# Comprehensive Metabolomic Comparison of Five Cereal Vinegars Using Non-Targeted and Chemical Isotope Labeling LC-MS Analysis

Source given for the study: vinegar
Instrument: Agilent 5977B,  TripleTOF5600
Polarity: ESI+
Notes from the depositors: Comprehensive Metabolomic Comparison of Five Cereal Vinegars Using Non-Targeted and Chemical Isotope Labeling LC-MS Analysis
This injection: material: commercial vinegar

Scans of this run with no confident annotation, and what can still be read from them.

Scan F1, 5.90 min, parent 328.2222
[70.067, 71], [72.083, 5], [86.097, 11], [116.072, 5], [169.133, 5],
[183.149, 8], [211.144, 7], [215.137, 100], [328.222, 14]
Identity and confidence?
Ion formula probably C16H30N3O4+. A better scan would help confirm this.

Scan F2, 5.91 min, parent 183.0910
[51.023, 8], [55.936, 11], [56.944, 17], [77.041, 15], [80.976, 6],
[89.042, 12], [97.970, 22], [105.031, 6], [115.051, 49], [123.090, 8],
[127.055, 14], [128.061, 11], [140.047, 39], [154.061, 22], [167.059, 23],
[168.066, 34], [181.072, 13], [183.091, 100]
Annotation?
Composition C12H11N2+; not identified further. Much of the strong signal is not assigned to this ion.

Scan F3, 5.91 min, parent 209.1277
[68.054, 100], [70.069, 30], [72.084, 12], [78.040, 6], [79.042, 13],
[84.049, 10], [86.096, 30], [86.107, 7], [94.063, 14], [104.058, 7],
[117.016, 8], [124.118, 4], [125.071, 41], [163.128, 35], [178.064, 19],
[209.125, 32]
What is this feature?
Ion formula probably C11H17N2O2+. Much of the strong signal is not assigned to this ion.

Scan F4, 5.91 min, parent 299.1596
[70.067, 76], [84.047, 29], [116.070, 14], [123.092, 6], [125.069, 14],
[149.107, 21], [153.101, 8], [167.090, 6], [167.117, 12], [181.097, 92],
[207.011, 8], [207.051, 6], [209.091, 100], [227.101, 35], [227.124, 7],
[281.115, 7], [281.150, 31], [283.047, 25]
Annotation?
Ion formula probably C14H23N2O5+. Another ion of the same compound would help confirm this. (p = 0.73).
Peak formulas, by exact mass: m/z 281.150 C14H21N2O4+ (H2O lost) | m/z 227.101 C10H15N2O4+ (C4H8O lost) | m/z 209.091 C10H13N2O3+ (C4H10O2 lost) | m/z 181.097 C9H13N2O2+ | m/z 167.117 C9H15N2O+ | m/z 149.107 C9H13N2+ | m/z 123.092 C7H11N2+ | m/z 116.070 C5H10NO2+

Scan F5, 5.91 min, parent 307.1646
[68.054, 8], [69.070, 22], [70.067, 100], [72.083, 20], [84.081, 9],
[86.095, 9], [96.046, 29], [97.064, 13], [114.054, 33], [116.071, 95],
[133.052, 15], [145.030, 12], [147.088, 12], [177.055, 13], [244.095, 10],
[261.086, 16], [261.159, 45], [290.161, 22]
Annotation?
Mass differences fit CH2O2 to 261.159. By mass alone: 116.071 C5H10NO2+, 96.046 C5H6NO+, 84.081 C5H10N+, 69.070 C5H9+.

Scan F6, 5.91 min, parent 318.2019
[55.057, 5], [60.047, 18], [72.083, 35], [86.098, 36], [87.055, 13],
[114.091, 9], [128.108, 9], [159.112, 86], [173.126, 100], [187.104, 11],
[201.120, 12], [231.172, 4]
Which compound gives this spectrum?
Composition C14H28N3O5+; not identified further. A better scan would help confirm this. Much of the strong signal is not assigned to this ion.

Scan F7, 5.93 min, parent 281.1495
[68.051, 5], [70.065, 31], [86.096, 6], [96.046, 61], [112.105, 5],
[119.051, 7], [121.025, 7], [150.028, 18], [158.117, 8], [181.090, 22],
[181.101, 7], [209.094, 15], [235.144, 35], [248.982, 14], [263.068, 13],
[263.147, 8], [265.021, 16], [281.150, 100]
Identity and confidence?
Ion formula probably C14H21N2O4+. A better scan would help confirm this.

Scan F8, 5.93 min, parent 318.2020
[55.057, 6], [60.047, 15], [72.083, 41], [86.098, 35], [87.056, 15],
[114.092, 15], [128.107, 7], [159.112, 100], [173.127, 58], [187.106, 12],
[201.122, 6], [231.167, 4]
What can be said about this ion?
Composition C14H28N3O5+; not identified further. A better scan would help confirm this.

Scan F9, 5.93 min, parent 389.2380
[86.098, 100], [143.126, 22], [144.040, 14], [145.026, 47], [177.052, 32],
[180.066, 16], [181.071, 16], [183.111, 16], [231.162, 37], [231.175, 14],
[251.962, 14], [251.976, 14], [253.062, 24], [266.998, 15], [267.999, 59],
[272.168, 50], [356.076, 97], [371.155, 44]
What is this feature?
By mass alone: 86.098 C5H12N+.

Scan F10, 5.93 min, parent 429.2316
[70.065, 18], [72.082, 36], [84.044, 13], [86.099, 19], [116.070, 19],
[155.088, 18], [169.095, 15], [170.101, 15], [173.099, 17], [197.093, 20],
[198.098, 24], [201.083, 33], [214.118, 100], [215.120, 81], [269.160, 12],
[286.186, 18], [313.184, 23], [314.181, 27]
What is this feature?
Possibly a dimer of the ion at 215.120. By mass alone: 116.070 C5H10NO2+, 72.082 C4H10N+, 70.065 C4H8N+.

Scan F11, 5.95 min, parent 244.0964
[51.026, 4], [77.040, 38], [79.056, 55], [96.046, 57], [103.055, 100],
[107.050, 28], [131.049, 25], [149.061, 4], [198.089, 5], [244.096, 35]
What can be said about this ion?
Composition C14H14NO3+; not identified further. A better scan would help confirm this. (p = 0.95).
Peak formulas, by exact mass: m/z 244.096 precursor | m/z 131.049 C9H7O+ | m/z 107.050 C7H7O+ | m/z 103.055 C8H7+

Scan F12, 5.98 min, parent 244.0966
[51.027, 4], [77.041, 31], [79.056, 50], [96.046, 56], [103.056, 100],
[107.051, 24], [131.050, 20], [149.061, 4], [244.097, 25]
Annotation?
Composition C14H14NO3+; not identified further. A better scan would help confirm this.

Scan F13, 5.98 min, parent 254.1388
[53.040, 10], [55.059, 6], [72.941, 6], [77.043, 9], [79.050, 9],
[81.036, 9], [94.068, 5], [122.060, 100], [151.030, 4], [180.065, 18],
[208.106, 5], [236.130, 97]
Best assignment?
Mass differences fit H2O to 236.130. Ranked ion formulas (unconfirmed): C13H20NO4+ (score 0.90, explains 39%). The first would be C13H19NO4 as [M+H]+. Assuming C13H20NO4+: main product ions: 236.130 C13H18NO3+, 180.065 C9H10NO3+, 122.060 C7H8NO+.

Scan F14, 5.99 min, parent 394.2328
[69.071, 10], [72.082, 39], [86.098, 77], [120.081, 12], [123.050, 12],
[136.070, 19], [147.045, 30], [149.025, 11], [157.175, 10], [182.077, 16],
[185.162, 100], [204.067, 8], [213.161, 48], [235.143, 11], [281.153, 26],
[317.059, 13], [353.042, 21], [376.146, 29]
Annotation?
C20H32N3O5+; most likely C20H31N3O5 as [M+H]+. No structure assigned.

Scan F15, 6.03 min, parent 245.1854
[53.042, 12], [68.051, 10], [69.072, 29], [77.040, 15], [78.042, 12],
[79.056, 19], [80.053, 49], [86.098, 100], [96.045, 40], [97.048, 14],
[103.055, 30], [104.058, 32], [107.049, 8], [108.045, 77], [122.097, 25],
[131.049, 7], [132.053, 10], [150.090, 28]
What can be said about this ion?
C12H25N2O3+; most likely C12H24N2O3 as [M+H]+. No structure assigned. Likely class: Carboxylic acids and derivatives. A better scan would help confirm this. (p = 0.81).
Peak formulas, by exact mass: m/z 150.090 C9H12NO+ (C3H13NO2 lost) | m/z 131.049 C9H7O+ | m/z 122.097 C8H12N+ | m/z 108.045 C6H6NO+ | m/z 107.049 C7H7O+ | m/z 103.055 C8H7+ | m/z 96.045 C5H6NO+

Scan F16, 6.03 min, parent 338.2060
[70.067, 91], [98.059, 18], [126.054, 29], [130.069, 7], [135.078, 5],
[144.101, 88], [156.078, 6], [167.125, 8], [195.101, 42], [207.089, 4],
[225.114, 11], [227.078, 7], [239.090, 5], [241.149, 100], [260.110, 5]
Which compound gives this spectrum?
C17H28N3O4+; most likely C17H27N3O4 as [M+H]+. No structure assigned.

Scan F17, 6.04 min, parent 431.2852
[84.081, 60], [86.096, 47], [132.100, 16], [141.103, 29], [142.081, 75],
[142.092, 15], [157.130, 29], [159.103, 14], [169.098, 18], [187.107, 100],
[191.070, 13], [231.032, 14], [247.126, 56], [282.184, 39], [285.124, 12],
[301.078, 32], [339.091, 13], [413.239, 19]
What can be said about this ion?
By mass alone: 141.103 C7H13N2O+, 86.096 C5H12N+, 84.081 C5H10N+.

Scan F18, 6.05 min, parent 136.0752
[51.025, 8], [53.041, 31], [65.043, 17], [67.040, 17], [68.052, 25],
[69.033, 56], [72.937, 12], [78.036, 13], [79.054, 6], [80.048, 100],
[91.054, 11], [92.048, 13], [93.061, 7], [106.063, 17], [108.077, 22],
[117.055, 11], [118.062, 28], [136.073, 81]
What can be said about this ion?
Mass differences fit CH3NO to 91.054. By mass alone: 91.054 C7H7+, 79.054 C6H7+.

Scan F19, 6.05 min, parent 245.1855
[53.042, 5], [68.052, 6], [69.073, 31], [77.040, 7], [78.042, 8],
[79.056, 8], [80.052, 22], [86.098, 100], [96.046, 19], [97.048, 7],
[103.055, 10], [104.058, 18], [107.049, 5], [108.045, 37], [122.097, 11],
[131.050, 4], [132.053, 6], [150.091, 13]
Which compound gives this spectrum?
Composition C12H25N2O3+; not identified further. A better scan would help confirm this.

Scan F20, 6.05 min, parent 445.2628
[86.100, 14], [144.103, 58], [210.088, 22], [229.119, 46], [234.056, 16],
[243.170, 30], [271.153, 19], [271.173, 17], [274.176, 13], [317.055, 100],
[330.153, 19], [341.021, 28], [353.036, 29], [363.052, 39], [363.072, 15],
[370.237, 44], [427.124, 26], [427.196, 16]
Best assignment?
By mass alone: 144.103 C7H14NO2+.

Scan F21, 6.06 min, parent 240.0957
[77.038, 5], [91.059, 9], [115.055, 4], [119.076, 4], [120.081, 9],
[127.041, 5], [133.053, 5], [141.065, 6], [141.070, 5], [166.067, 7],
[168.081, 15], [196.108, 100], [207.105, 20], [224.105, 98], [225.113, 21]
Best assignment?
Mass differences fit CO2 to 196.108.

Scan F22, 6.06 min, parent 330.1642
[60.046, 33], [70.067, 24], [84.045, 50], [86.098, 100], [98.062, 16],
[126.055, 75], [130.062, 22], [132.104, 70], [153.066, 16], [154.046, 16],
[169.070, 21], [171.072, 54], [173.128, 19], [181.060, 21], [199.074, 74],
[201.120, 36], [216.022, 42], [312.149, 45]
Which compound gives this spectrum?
Ion formula probably C14H24N3O6+. (p = 0.69).
Peak formulas, by exact mass: m/z 181.060 C8H9N2O3+ | m/z 173.128 C8H17N2O2+ | m/z 169.070 C5H13O6+ | m/z 153.066 C7H9N2O2+ | m/z 130.062 C4H8N3O2+ | m/z 126.055 C6H8NO2+ | m/z 86.098 C5H12N+ | m/z 84.045 C4H6NO+
Ranked candidates for C14H23N3O6 [M+H]+: Leu-FMDP, COC(=O)C=CC(=O)NCC(N)C(=O)NC(CC(C)C)C(=O)O, p=13% | something else, p=87%

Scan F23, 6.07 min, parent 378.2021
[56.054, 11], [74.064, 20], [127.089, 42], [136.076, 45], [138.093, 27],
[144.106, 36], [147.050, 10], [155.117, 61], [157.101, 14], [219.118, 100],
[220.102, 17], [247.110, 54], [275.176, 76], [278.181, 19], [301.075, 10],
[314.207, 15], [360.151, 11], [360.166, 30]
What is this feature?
By mass alone: 157.101 C12H13+.

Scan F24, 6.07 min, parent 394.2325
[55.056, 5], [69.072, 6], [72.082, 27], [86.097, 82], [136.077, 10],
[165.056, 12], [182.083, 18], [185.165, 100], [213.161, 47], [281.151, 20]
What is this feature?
Tentatively Leu-Val-Tyr, CC(C)CC(N)C(=O)NC(C(=O)NC(Cc1ccc(O)cc1)C(=O)O)C(C)C or a related isomer (C20H31N3O5, [M+H]+). Likely class: Polypeptides. (p = 0.52).
Peak formulas, by exact mass: m/z 281.151 C14H21N2O4+ | m/z 213.161 C11H21N2O2+ | m/z 185.165 C10H21N2O+ | m/z 182.083 C12H10N2+• | m/z 165.056 C9H9O3+ | m/z 86.097 C5H12N+ | m/z 72.082 C4H10N+
Ranked candidates for C20H31N3O5 [M+H]+: Leu-Val-Tyr, CC(C)CC(N)C(=O)NC(C(=O)NC(Cc1ccc(O)cc1)C(=O)O)C(C)C, p=41% | Ile-Val-Tyr, CCC(C)C(N)C(=O)NC(C(=O)NC(Cc1ccc(O)cc1)C(=O)O)C(C)C, p=12% | something else, p=47%

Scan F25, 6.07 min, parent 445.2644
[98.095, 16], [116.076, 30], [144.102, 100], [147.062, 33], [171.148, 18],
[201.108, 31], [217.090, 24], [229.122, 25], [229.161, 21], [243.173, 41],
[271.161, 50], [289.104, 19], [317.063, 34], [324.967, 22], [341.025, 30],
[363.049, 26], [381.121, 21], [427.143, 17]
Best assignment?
No confident match or formula.
